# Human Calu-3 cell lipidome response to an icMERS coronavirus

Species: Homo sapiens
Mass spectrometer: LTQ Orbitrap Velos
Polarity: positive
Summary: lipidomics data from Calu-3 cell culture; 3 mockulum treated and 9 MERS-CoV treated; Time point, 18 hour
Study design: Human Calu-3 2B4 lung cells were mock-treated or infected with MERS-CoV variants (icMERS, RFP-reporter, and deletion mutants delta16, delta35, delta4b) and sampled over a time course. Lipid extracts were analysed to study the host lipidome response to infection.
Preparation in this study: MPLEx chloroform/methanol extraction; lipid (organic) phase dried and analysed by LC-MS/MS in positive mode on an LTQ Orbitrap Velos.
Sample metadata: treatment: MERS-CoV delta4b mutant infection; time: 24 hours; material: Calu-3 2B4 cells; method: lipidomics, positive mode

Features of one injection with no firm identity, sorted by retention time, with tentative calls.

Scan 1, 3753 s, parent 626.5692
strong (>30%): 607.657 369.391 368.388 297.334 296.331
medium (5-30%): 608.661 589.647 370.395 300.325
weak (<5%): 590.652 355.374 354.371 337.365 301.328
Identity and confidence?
Ion formula probably C38H76NO5+.

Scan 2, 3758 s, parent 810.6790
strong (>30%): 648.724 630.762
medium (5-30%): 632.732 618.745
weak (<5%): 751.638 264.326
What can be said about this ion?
Composition C48H92NO8+; not identified further. A better scan would help confirm this. Much of the strong signal is not assigned to this ion.

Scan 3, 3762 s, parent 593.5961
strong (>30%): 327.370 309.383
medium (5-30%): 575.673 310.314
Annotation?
Ion formula probably C38H77N2O2+. A better scan would help confirm this. Much of the strong signal is not assigned to this ion.

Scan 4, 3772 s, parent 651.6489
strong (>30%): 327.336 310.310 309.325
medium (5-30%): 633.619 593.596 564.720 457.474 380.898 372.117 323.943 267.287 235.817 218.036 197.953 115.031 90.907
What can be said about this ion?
Reads as inorganic or metal-containing ion. A better scan would help confirm this.

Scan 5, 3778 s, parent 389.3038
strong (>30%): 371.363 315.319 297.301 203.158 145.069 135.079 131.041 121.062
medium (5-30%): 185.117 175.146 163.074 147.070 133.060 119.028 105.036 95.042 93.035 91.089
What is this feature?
Ion formula probably C25H41O3+. Much of the strong signal is not assigned to this ion.

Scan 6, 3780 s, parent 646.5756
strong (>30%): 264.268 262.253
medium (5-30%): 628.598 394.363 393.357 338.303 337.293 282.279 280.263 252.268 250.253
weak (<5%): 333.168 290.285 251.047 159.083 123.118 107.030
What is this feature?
Ion formula probably C41H76NO4+.
Peaks:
  290.285: C20H36N+
  282.279: C18H36NO+
  280.263: C18H34NO+
  264.268: C18H34N+
  262.253: C18H32N+
  252.268: C17H34N+
  250.253: C17H32N+
Candidates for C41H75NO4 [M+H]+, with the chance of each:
  CCCCCCCCCCCCCC=CC(O)C(CO)NC(=O)CCCCCCCCCCCCc1oc(CCCCC)cc1C (in silico) (0.13)
  something else (0.87)

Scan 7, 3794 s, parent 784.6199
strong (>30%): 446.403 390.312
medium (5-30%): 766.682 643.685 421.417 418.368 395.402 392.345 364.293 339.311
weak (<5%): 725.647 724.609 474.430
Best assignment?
Lipid PE O-40:3 (C45H86NO7P, [M+H]+); chains and positions are not fixed. A better scan would help confirm this.
Peaks:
  418.368: C27H48NO2+
  390.312: C21H45NO3P+

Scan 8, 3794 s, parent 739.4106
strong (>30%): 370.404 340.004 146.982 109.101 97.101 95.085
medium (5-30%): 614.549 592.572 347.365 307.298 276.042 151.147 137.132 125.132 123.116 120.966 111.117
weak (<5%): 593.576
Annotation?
Fragments with one fitting formula: 151.147 C11H19+, 137.132 C10H17+, 125.132 C9H17+, 123.116 C9H15+, 111.117 C8H15+, 109.101 C8H13+, 97.101 C7H13+, 95.085 C7H11+.

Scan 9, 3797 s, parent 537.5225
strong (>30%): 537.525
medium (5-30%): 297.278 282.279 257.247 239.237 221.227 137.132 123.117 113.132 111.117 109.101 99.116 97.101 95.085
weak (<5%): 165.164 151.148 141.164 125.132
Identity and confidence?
Ion formula probably C35H69O3+. Another ion of the same compound would help confirm this.
Peaks:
  537.525: precursor
  297.278: C19H37O2+
  257.247: C16H33O2+
  239.237: C16H31O+
  221.227: C16H29+
  165.164: C12H21+
  151.148: C11H19+
  141.164: C10H21+
  137.132: C10H17+
  125.132: C9H17+
  123.117: C9H15+
  113.132: C8H17+
  111.117: C8H15+
  109.101: C8H13+
  99.116: C7H15+
  97.101: C7H13+
  95.085: C7H11+

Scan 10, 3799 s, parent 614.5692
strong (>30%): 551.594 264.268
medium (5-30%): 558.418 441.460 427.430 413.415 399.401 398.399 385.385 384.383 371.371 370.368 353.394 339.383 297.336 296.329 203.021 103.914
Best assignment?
Composition C37H76NO5+; not identified further. Likely class: Glycerolipids. A better scan would help confirm this.
Peaks:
  398.399: C25H52NO2+
  384.383: C24H50NO2+
  370.368: C23H48NO2+
  264.268: C18H34N+

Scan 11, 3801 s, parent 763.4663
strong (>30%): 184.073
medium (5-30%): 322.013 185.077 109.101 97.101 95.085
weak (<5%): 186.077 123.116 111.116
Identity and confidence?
Fragments with one fitting formula: 109.101 C8H13+, 97.101 C7H13+, 95.085 C7H11+.

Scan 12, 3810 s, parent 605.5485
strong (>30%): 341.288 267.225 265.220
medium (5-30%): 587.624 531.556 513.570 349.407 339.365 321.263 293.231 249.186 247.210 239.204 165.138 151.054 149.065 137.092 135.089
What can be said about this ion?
Composition C39H73O4+; not identified further. A better scan would help confirm this.

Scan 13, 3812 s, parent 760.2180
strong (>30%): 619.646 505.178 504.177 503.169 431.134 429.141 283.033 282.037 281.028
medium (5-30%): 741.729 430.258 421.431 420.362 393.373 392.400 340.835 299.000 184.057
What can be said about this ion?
Reads as siloxane background ion. A better scan would help confirm this.

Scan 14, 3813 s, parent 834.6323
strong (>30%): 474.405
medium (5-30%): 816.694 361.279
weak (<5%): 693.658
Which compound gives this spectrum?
Composition C49H89NO7P+; not identified further. Likely class: Glycerophospholipids. A better scan would help confirm this.
Peaks:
  474.405: C27H57NO3P+

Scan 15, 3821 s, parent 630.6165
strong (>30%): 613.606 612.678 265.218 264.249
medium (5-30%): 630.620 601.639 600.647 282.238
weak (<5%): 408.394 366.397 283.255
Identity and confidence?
Composition C42H80NO2+; not identified further. A better scan would help confirm this. Much of the strong signal is not assigned to this ion.

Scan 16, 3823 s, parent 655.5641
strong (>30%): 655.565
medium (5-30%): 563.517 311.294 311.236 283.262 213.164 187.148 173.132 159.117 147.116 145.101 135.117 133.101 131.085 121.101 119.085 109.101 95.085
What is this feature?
Ion formula probably C43H75O4+.
Peaks:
  655.565: precursor
  563.517: C40H67O+ (loss of C3H8O3)
  311.294: C20H39O2+
  311.236: C22H31O+
  283.262: C18H35O2+
  213.164: C16H21+
  187.148: C14H19+
  173.132: C13H17+
  159.117: C12H15+
  147.116: C11H15+
  145.101: C11H13+
  135.117: C10H15+
  133.101: C10H13+
  131.085: C10H11+
  121.101: C9H13+
  119.085: C9H11+
  109.101: C8H13+
  95.085: C7H11+

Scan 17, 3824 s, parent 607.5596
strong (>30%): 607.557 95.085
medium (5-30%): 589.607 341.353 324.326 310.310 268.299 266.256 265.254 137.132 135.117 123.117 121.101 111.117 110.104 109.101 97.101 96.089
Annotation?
Fragments with one fitting formula: 137.132 C10H17+, 135.117 C10H15+, 123.117 C9H15+, 121.101 C9H13+, 111.117 C8H15+, 109.101 C8H13+, 97.101 C7H13+, 95.085 C7H11+.

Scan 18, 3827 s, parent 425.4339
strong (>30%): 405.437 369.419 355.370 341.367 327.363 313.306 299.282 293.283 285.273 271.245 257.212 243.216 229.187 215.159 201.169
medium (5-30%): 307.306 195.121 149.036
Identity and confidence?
Ion formula probably C28H57O2+. Much of the strong signal is not assigned to this ion.

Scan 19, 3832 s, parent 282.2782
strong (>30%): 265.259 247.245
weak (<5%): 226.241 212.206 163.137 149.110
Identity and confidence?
Ion formula probably C18H36NO+. Much of the strong signal is not assigned to this ion.

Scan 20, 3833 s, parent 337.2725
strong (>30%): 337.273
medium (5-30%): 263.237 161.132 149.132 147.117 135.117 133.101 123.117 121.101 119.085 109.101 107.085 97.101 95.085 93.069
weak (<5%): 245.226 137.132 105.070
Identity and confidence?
Likely the lipid MG 18:2 (C21H38O4, [M+H-H2O]+).
Peaks:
  337.273: precursor
  263.237: C18H31O+ (loss of C3H6O2)
  245.226: C18H29+ (loss of C3H8O3)
  161.132: C12H17+
  149.132: C11H17+
  147.117: C11H15+
  137.132: C10H17+
  135.117: C10H15+
  133.101: C10H13+
  123.117: C9H15+
  121.101: C9H13+
  119.085: C9H11+
  109.101: C8H13+
  107.085: C8H11+
  105.070: C8H9+
  97.101: C7H13+
  95.085: C7H11+
  93.069: C7H9+

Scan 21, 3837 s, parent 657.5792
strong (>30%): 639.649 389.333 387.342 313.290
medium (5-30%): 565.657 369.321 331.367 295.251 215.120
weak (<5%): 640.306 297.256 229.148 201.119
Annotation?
Composition C43H77O4+; not identified further. A better scan would help confirm this. Much of the strong signal is not assigned to this ion.

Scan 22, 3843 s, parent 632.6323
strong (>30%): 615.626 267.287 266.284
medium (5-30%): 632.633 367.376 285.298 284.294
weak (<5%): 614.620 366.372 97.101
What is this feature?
Ion C42H82NO2+, likely [M+H]+ of C42H81NO2; structure open.

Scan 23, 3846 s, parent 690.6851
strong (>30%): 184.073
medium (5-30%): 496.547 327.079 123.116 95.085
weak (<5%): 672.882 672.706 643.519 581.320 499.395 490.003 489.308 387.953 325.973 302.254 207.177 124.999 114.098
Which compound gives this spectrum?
Fragments with one fitting formula: 123.116 C9H15+, 95.085 C7H11+.

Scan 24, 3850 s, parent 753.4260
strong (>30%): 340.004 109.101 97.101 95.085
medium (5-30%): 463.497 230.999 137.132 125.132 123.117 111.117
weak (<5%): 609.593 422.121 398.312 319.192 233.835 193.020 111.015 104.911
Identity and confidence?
Fragments with one fitting formula: 137.132 C10H17+, 125.132 C9H17+, 123.117 C9H15+, 111.117 C8H15+, 109.101 C8H13+, 97.101 C7H13+, 95.085 C7H11+.

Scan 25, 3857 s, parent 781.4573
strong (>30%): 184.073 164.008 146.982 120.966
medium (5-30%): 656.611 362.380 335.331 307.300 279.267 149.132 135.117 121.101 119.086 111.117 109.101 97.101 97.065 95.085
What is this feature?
Fragments with one fitting formula: 149.132 C11H17+, 135.117 C10H15+, 121.101 C9H13+, 109.101 C8H13+, 97.101 C7H13+, 97.065 C6H9O+, 95.085 C7H11+.
